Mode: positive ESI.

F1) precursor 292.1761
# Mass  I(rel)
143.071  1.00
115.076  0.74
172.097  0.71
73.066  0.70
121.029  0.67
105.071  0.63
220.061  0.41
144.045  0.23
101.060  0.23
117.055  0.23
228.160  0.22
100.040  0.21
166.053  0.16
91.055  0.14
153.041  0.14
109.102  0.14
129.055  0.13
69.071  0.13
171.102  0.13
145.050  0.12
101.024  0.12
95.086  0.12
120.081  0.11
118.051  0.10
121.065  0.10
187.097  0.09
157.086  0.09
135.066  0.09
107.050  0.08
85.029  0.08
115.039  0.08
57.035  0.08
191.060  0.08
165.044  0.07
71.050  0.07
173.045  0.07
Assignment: Tentative formulas, best first: C13H26NO6+, score 0.72. Under C13H26NO6+: peaks explained: 172.097 C8H14NO3+, 121.029 C7H5O2+, 115.076 C6H11O2+, 105.071 C8H9+, 101.060 C5H9O2+, 73.066 C4H9O+. It comes off at 348 s.

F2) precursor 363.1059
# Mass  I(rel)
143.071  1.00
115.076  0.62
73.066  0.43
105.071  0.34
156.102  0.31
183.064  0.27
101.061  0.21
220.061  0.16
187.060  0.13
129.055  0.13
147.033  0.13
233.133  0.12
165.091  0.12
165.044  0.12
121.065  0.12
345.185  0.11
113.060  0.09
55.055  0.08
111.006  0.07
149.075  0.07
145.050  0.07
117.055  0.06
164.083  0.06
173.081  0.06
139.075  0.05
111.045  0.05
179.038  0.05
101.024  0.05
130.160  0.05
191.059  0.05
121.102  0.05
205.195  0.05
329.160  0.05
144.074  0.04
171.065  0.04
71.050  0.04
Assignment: By mass alone: 117.055 C5H9O3+, 105.071 C8H9+, 101.061 C5H9O2+, 73.066 C4H9O+, 55.055 C4H7+. It comes off at 349 s.

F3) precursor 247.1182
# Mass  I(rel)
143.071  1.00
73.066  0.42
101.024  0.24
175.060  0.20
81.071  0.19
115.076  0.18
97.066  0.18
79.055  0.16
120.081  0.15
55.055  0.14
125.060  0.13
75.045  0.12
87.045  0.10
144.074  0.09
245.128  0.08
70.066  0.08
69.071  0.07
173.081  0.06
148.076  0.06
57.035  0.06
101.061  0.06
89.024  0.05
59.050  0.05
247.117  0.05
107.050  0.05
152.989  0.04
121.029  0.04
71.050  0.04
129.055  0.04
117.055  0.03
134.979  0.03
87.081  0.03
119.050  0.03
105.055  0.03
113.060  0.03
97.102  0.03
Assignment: Losses from the precursor: C5H8O4 to 115.076. By mass alone: 101.024 C4H5O3+, 97.066 C6H9O+, 81.071 C6H9+, 79.055 C6H7+, 73.066 C4H9O+. Tentative formulas, best first: C11H19O6+, score 0.57. The first would be C11H18O6 as [M+H]+. It comes off at 349 s.

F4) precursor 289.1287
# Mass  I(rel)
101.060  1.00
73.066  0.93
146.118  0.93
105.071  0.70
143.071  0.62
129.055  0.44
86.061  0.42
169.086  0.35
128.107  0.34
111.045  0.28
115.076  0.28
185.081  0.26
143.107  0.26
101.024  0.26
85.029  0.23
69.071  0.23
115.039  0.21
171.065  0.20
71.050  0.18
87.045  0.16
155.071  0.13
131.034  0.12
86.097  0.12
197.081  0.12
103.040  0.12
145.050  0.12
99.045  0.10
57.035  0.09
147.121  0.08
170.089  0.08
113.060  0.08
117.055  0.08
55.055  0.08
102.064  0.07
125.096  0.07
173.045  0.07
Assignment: Tentative formulas, best first: C14H17N4O3+, score 0.54. The first would be C14H16N4O3 as [M+H]+. Under C14H17N4O3+: assigned ions: 101.060 C5H9O2+, 73.066 C4H9O+. It comes off at 349 s.

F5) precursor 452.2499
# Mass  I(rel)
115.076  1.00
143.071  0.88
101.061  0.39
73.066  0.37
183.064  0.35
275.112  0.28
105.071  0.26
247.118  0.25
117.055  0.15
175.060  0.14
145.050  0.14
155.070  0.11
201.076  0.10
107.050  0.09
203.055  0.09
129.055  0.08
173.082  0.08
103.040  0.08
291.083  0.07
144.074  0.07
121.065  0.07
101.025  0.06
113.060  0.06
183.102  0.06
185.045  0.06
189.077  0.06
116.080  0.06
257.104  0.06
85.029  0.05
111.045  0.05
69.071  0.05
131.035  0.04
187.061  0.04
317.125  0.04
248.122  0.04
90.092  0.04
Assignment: Tentative formulas, best first: C20H38NO10+, score 0.56. The first would be C20H34O10 as [M+NH4]+. Under C20H38NO10+: fragment formulas: 275.112 C12H19O7+, 115.076 C6H11O2+, 101.061 C5H9O2+, 73.066 C4H9O+. It comes off at 349 s.

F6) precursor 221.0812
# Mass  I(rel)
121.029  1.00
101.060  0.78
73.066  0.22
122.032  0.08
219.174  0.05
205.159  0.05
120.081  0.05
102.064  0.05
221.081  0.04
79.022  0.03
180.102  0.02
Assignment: Ion C12H13O4+, likely [M+H]+ of C12H12O4; structure open. This scan alone may not settle the call. It comes off at 350 s.

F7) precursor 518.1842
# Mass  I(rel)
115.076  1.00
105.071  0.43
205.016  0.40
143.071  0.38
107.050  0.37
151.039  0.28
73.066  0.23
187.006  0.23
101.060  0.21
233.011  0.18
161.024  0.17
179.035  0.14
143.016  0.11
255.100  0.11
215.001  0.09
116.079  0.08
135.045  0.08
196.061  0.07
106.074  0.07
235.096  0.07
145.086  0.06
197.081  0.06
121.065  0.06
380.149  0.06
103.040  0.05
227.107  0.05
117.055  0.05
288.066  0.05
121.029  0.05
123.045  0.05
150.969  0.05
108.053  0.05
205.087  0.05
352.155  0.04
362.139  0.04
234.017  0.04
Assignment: Assigned ions: 115.076 C6H11O2+, 105.071 C8H9+. Best ion formula, uncertain: C22H32NO13+. It comes off at 350 s.

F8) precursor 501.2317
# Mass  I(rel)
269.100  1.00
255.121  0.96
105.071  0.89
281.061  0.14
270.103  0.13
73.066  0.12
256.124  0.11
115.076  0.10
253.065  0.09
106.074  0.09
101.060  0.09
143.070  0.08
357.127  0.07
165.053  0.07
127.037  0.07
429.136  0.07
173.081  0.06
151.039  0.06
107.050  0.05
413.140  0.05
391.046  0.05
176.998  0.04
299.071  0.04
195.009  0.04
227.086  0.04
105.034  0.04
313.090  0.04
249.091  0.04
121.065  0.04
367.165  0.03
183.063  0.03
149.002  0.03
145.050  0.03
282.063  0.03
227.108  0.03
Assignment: By mass alone: 107.050 C7H7O+, 105.071 C8H9+, 101.060 C5H9O2+, 73.066 C4H9O+. It comes off at 350 s.

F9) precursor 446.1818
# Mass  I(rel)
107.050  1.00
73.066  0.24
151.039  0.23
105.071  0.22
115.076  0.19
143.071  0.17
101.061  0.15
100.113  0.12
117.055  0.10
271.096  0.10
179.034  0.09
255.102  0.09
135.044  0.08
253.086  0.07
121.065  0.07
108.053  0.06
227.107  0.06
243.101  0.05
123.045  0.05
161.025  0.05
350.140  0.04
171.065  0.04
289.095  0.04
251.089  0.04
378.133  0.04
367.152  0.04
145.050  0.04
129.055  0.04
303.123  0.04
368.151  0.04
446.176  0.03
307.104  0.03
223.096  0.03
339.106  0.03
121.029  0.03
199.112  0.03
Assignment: Assigned ions: 151.039 C8H7O3+, 107.050 C7H7O+, 73.066 C4H9O+. Best ion formula, uncertain: C23H28NO8+. It comes off at 350 s.

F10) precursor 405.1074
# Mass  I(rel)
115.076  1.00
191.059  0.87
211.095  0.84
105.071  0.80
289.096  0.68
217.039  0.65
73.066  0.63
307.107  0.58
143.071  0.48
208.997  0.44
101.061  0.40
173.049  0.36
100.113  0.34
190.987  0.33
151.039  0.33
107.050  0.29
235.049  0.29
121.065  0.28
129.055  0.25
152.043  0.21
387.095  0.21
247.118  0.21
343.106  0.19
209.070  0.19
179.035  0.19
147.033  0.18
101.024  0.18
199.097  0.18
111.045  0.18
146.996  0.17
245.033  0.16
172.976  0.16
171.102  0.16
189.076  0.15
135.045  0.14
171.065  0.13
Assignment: By mass alone: 105.071 C8H9+, 101.061 C5H9O2+, 101.024 C4H5O3+, 100.113 C6H14N+, 73.066 C4H9O+. Tentative formulas, best first: C22H17N2O6+, score 0.31; C14H21N4O8S+, score 0.11. It comes off at 350 s.

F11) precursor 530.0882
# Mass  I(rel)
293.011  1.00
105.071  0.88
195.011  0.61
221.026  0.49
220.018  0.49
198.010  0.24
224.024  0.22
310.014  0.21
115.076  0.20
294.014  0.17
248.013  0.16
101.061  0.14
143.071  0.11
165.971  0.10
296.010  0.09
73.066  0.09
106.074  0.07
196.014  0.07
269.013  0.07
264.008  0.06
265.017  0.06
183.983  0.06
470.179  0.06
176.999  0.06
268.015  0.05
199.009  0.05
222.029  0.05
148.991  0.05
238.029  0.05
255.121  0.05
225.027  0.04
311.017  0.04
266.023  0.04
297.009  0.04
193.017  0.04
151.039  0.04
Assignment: By mass alone: 105.071 C8H9+, 101.061 C5H9O2+, 73.066 C4H9O+. It comes off at 350 s.

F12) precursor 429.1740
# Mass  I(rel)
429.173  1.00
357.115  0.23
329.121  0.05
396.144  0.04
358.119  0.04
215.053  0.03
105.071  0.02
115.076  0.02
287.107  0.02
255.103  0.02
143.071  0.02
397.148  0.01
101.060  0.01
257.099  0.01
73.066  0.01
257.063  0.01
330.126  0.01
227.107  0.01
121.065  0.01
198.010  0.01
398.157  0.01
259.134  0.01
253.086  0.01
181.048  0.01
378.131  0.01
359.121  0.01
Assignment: By mass alone: 105.071 C8H9+, 101.060 C5H9O2+. It comes off at 351 s.

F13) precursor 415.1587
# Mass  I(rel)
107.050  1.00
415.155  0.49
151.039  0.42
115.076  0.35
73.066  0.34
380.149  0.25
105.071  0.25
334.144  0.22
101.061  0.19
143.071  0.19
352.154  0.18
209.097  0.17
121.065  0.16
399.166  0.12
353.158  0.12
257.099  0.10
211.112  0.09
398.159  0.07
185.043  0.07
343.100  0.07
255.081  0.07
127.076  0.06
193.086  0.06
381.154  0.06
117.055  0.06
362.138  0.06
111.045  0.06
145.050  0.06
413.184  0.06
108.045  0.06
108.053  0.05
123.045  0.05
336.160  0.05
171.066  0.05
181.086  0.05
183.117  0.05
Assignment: By mass alone: 127.076 C7H11O2+, 117.055 C5H9O3+, 105.071 C8H9+, 101.061 C5H9O2+, 73.066 C4H9O+. It comes off at 351 s.

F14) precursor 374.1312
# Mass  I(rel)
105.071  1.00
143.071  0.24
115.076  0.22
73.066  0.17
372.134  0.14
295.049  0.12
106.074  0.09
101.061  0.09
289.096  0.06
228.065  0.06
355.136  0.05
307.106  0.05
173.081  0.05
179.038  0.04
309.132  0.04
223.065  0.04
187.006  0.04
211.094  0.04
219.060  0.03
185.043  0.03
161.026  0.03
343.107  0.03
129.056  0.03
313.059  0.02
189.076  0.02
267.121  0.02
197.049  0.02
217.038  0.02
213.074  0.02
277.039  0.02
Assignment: By mass alone: 105.071 C8H9+, 101.061 C5H9O2+, 73.066 C4H9O+. It comes off at 351 s.

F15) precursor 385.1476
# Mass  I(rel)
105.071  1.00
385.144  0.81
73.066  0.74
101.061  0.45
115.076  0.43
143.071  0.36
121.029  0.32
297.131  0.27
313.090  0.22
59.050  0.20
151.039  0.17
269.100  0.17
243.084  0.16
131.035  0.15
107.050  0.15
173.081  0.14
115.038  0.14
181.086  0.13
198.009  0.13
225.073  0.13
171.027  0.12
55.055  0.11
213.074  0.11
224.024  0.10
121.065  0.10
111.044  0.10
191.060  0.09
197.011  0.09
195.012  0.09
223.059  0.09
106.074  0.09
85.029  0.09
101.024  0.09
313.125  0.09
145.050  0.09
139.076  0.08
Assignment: By mass alone: 107.050 C7H7O+, 105.071 C8H9+, 101.061 C5H9O2+, 73.066 C4H9O+, 59.050 C3H7O+. Tentative formulas, best first: C22H25O4S+, score 0.10. It comes off at 351 s.

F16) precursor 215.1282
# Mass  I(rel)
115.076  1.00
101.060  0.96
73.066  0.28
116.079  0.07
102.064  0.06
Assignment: Peaks explained: 115.076 C6H11O2+, 101.060 C5H9O2+, 73.066 C4H9O+. Best ion formula, uncertain: C11H19O4+. It comes off at 351 s.

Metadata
Organism or sample type: Fusarium fujikuroi
Acquired on: Q Exactive
Treatment: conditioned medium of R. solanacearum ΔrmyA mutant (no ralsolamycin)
Material: culture extract
Medium: high-nitrogen ICI medium (60 mM NH4NO3)
Data set: Fusarium
Repository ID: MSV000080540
